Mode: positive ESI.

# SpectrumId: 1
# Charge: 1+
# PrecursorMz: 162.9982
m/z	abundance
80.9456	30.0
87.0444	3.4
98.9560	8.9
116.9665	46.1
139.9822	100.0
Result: Reads as inorganic or metal-containing ion. Confidence 0.80. Eluted at 108 s.

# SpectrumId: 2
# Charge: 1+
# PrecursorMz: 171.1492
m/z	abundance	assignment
55.0549	5.6	C4H7+ (loss of C5H12N2O)
72.0450	52.1	C3H6NO+ (loss of C6H13N)
83.0861	12.8	C6H11+ (loss of C3H8N2O)
89.0714	48.2	C3H9N2O+ (loss of C6H10)
98.0605	21.4	C5H8NO+ (loss of C4H11N)
100.0761	6.6	C5H10NO+ (loss of C4H9N)
126.0551	100.0
171.1492	49.4	C9H19N2O+ precursor
Result: Likely formula C9H18N2O ([M+H]+, ion C9H19N2O+). Confidence 0.91. Eluted at 108 s.
Candidates for C9H18N2O [M+H]+, with the chance of each: 15% 3-Cyclohexyl-1,1-dimethylurea, CN(C)C(=O)NC1CCCCC1 | 85% not listed

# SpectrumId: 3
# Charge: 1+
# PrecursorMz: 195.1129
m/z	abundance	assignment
70.0658	56.1	C4H8N+ (loss of C6H7NO2)
72.0452	6.2	C3H6NO+ (loss of C7H9NO)
79.0550	4.7	C6H7+ (loss of C4H8N2O2)
81.0703	5.7	C6H9+ (loss of C4H6N2O2)
84.0814	4.4	C5H10N+ (loss of C5H5NO2)
89.0602	59.8
98.0606	15.4	C5H8NO+ (loss of C5H7NO)
109.0764	6.5	C6H9N2+ (loss of C4H6O2)
121.1017	4.3	C9H13+ (loss of CH2N2O2)
133.0866	10.6
137.1066	4.4
138.0661	27.5
151.1111	4.8
153.1022	5.2	C8H13N2O+ (loss of C2H2O)
166.9460	11.0
171.9964	6.0
184.9577	4.9
195.1136	100.0	C10H15N2O2+ precursor
Result: Tentatively O=C1C2CCCN2C(=O)C2CCCN12 or a related isomer (C10H14N2O2, [M+H]+). Likely class: Carboxylic acids and derivatives. Confidence 0.57. Eluted at 109 s.
Candidates for C10H14N2O2 [M+H]+, with the chance of each: 57% O=C1C2CCCN2C(=O)C2CCCN12 | 4% C=CCC1NC(=O)C2CCCN2C1=O | 39% not listed

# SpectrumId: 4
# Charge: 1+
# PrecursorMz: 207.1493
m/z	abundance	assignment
57.0341	9.1	C3H5O+ (loss of C9H14N2)
58.0658	73.8	C3H8N+ (loss of C9H11NO)
59.0498	11.8	C3H7O+ (loss of C9H12N2)
71.0496	6.7	C4H7O+ (loss of C8H12N2)
81.0452	4.1	C4H5N2+ (loss of C8H14O)
86.0968	4.4	C5H12N+ (loss of C7H7NO)
87.0445	12.6
89.0602	9.1
95.0860	3.6	C7H11+ (loss of C5H8N2O)
101.0601	12.9
103.0760	3.4
109.0765	23.4	C6H9N2+ (loss of C6H10O)
132.9600	5.8
137.1075	42.3	C8H13N2+ (loss of C4H6O)
145.0862	10.7
155.9773	8.9
183.9707	3.9
207.1494	100.0	C12H19N2O+ precursor
Result: Likely formula C12H18N2O ([M+H]+, ion C12H19N2O+). Confidence 0.70. Eluted at 110 s.

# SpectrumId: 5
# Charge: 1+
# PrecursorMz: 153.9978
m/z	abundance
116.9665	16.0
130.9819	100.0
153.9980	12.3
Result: Reads as inorganic or metal-containing ion. Confidence 0.80. Eluted at 111 s.

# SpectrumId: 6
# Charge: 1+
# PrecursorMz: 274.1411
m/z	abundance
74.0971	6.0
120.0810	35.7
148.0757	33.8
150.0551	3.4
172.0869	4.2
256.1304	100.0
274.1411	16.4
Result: Mass differences fit H2O to 256.1304. Small ions: 148.0757 C9H10NO+, 120.0810 C8H10N+, 74.0971 C4H12N+. Commonly read as 120.0810 (phenylalanine immonium), though other structures fit. Eluted at 111 s.

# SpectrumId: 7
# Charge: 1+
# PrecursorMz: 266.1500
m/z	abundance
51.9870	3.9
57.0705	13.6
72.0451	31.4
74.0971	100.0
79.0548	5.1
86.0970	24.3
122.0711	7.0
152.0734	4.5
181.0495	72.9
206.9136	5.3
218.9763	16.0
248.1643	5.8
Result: Small ions: 86.0970 C5H12N+, 79.0548 C6H7+, 74.0971 C4H12N+, 72.0451 C3H6NO+, 57.0705 C4H9+. Commonly read as 86.0970 (leucine or isoleucine immonium), though other structures fit. Eluted at 114 s.

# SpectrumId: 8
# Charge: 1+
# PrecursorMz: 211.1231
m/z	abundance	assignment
70.0658	34.3	C4H8N+ (loss of C10H7N)
86.0970	40.0
95.0858	3.8	C7H11+ (loss of C7H4N2)
98.0607	15.2
106.0656	8.9	C7H8N+ (loss of C7H7N)
114.0913	5.0
124.0216	5.4
130.9814	3.4
138.0371	3.7
138.1275	6.7
169.0887	11.9	C12H11N+•
182.0960	3.8
183.1044	6.7	C13H13N+•
183.1492	10.0
184.1124	20.2	C13H14N+ (loss of HCN)
193.1332	4.8
196.0997	35.6	C13H12N2+•
211.1226	100.0	C14H15N2+ precursor
Result: Likely formula C14H14N2 ([M+H]+, ion C14H15N2+). Confidence 0.90. Eluted at 115 s.
Candidates for C14H14N2 [M+H]+, with the chance of each: 10% CN(c1ccccc1)c1ccc(C=N)cc1 (in silico) | 90% not listed

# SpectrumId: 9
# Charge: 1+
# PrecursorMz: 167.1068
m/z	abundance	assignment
72.0450	100.0
79.0548	31.2	C6H7+ (loss of C4H8O2)
81.0705	38.7	C6H9+ (loss of C4H6O2)
84.9603	62.4
93.0705	20.6	C7H9+ (loss of C3H6O2)
107.0858	61.7	C8H11+ (loss of C2H4O2)
109.0652	96.6	C7H9O+ (loss of C3H6O)
110.0603	19.2
115.9704	18.7
116.9666	15.7
121.1014	30.8	C9H13+ (loss of CH2O2)
123.0809	20.8	C8H11O+ (loss of C2H4O)
125.0963	41.2	C8H13O+ (loss of C2H2O)
129.9861	18.6
131.0858	18.1	C10H11+ (loss of 2 H2O)
144.0015	32.5
149.0961	38.2	C10H13O+ (loss of H2O)
167.1066	59.8	C10H15O2+ precursor
Result: The ion is C10H15O2+. Confidence 0.99. Eluted at 116 s.

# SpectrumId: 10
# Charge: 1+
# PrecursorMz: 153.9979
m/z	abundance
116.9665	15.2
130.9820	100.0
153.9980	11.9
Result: Reads as inorganic or metal-containing ion. Confidence 0.80. Eluted at 116 s.

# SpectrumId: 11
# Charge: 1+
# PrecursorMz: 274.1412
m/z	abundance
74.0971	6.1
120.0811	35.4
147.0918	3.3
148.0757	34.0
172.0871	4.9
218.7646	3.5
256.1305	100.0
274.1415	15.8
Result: Mass differences fit H2O to 256.1305. Small ions: 148.0757 C9H10NO+, 120.0811 C8H10N+, 74.0971 C4H12N+. Commonly read as 120.0811 (phenylalanine immonium), though other structures fit. Eluted at 116 s.

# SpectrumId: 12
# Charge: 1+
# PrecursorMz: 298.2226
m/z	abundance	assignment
57.0705	10.6	C4H9+
74.0971	100.0
87.0447	13.0	C4H7O2+
221.7931	4.8
Result: Tentative composition C13H32NO6+. The call may need more than this one scan. Confidence 0.68. Eluted at 117 s.

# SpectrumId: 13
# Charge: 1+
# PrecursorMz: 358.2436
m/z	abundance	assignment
57.0341	13.0	C3H5O+
59.0499	4.3	C3H7O+
74.0970	3.7
87.0446	5.6	C4H7O2+
89.0602	100.0	C4H9O2+
101.0601	26.4	C5H9O2+
107.0704	7.8	C4H11O3+
133.0860	60.2	C6H13O3+
145.0860	19.9	C7H13O3+
151.0966	16.5	C6H15O4+
163.0965	3.8
189.1126	4.3	C9H17O4+ (loss of C6H19NO4)
207.1228	4.0
313.1859	17.6	C13H29O8+ (loss of C2H7N)
Result: Likely formula C15H32O8 ([M+NH4]+, ion C15H36NO8+). Confidence 0.83. Eluted at 118 s.

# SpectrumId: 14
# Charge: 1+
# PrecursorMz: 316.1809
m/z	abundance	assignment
74.0971	17.7	C4H12N+
87.0447	61.2
89.0600	6.7
96.0812	5.1	C6H10N+
102.0920	5.6
106.0656	12.0	C7H8N+
131.0705	5.0
195.0919	21.8	C13H11N2+ (loss of C8H11N)
198.1153	24.1	C13H14N2+•
198.1880	4.6
208.0997	15.8	C14H12N2+•
210.1151	100.0	C14H14N2+•
223.1231	11.7	C15H15N2+ (loss of C6H7N)
224.1183	22.4	C14H14N3+ (loss of C7H8)
225.1252	24.7
300.1495	67.0	C20H18N3+ (loss of CH4)
301.1570	93.8
316.1804	67.6	C21H22N3+ precursor
Result: Tentative composition C21H22N3+. Confidence 0.77. Eluted at 118 s.
Candidates for C21H21N3 [M+H]+, with the chance of each: 27% CC1=CC(=C(c2ccc(N)cc2)c2ccc(N)c(C)c2)C=CC1=N | 4% CN=C1C=CC(=C(c2ccc(N)cc2)c2ccc(NC)cc2)C=C1 | 69% not listed

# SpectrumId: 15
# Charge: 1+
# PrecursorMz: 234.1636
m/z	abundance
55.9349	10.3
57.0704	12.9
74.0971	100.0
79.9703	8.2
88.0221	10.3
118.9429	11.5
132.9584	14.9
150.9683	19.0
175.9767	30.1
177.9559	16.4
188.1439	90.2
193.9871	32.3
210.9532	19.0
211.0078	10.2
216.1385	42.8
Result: Small ions: 74.0971 C4H12N+, 57.0704 C4H9+. Eluted at 118 s.

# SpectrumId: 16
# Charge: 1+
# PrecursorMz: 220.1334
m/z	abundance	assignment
84.9599	2.8
87.0445	20.2	C4H7O2+ (loss of C9H11N)
88.0479	10.1
93.0577	4.0
106.0653	8.1	C7H8N+ (loss of C6H10O2)
120.0810	13.0	C8H10N+ (loss of C5H8O2)
162.0914	70.6	C10H12NO+ (loss of C3H6O)
191.9859	3.0
196.9049	4.4
196.9385	7.7
202.1236	3.7	C13H16NO+ (loss of H2O)
204.1467	3.9
205.1585	5.1
214.9496	4.0
220.1331	100.0	C13H18NO2+ precursor
Result: Likely formula C13H17NO2 ([M+H]+, ion C13H18NO2+). Confidence 0.71. Eluted at 119 s.

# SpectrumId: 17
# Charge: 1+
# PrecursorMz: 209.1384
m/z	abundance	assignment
59.0498	100.0	C3H7O+ (loss of C6H14O4)
89.0602	49.4	C4H9O2+ (loss of C5H12O3)
103.0757	63.9	C5H11O2+ (piece *CCOCCOC)
133.0860	10.4	C6H13O3+ (loss of C3H8O2)
Result: Likely COCCOCCOCCOCCO (C9H20O5, [M+H]+). Confidence 0.82. Eluted at 120 s.
Candidates for C9H20O5 [M+H]+, with the chance of each: 82% COCCOCCOCCOCCO | 18% not listed

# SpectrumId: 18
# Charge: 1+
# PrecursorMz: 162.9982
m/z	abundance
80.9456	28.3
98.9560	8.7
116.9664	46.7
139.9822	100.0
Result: Reads as inorganic or metal-containing ion. Confidence 0.80. Eluted at 120 s.

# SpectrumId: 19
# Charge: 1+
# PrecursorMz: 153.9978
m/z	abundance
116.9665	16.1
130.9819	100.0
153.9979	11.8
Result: Reads as inorganic or metal-containing ion. Confidence 0.80. Eluted at 122 s.

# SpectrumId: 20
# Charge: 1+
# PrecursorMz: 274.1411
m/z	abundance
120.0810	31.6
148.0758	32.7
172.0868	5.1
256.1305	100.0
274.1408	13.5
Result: Mass differences fit H2O to 256.1305. Small ions: 148.0758 C9H10NO+, 120.0810 C8H10N+. Commonly read as 120.0810 (phenylalanine immonium), though other structures fit. Eluted at 122 s.

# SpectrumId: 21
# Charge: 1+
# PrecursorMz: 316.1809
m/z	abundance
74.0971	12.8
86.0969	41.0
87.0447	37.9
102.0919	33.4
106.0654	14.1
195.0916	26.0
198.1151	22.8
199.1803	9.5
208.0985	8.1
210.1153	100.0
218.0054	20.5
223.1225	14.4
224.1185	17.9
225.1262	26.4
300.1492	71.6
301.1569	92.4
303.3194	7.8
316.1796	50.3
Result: Small ions: 106.0654 C7H8N+, 102.0919 C5H12NO+, 87.0447 C4H7O2+, 86.0969 C5H12N+, 74.0971 C4H12N+. Commonly read as 86.0969 (leucine or isoleucine immonium), though other structures fit. Eluted at 123 s.

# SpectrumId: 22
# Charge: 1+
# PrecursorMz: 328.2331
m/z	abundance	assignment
74.0970	4.2
89.0602	100.0	C4H9O2+
133.0860	56.1	C6H13O3+ (loss of C8H21NO4)
177.1124	14.8	C8H17O4+ (loss of C6H17NO3)
283.1747	23.3
Result: Tentatively CCOCCOCCOCCOCCOCCOCCO (C14H30O7, [M+NH4]+). Confidence 0.62. Eluted at 125 s.
Candidates for C14H30O7 [M+NH4]+, with the chance of each: 62% CCOCCOCCOCCOCCOCCOCCO | 38% not listed

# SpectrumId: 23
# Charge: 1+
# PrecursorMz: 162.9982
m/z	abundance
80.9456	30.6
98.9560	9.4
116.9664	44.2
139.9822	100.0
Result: Reads as inorganic or metal-containing ion. Confidence 0.80. Eluted at 127 s.

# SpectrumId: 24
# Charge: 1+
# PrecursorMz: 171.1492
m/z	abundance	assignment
55.0549	10.9	C4H7+ (loss of C5H12N2O)
69.0705	19.7	C5H9+ (loss of C4H10N2O)
72.0450	84.9	C3H6NO+ (loss of C6H13N)
83.0861	22.5	C6H11+ (loss of C3H8N2O)
86.0970	3.6
89.0714	100.0	C3H9N2O+ (loss of C6H10)
111.0813	3.1
112.0760	82.4	C6H10NO+ (loss of C3H9N)
116.9665	3.4
126.0550	3.1
148.9766	3.2
171.1492	87.2	C9H19N2O+ precursor
Result: Tentatively 3-Cyclohexyl-1,1-dimethylurea, CN(C)C(=O)NC1CCCCC1 or a related isomer (C9H18N2O, [M+H]+). Confidence 0.54. Eluted at 127 s.
Candidates for C9H18N2O [M+H]+, with the chance of each: 31% 3-Cyclohexyl-1,1-dimethylurea, CN(C)C(=O)NC1CCCCC1 | 69% not listed

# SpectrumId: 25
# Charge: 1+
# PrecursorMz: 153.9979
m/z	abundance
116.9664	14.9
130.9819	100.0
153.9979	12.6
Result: Reads as inorganic or metal-containing ion. Confidence 0.80. Eluted at 127 s.

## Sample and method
MS platform: Q Exactive HF
Preparation in this study: Culture supernatant extracted by solid phase extraction (PPL); untargeted LC-MS/MS on Q Exactive HF.
Extract: solid phase extraction (PPL)
Material: culture supernatant
Title: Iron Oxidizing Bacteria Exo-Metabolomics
Tags: Non-targeted Metabolomics, Iron Oxidizing Bacteria, Exo-Metabolome
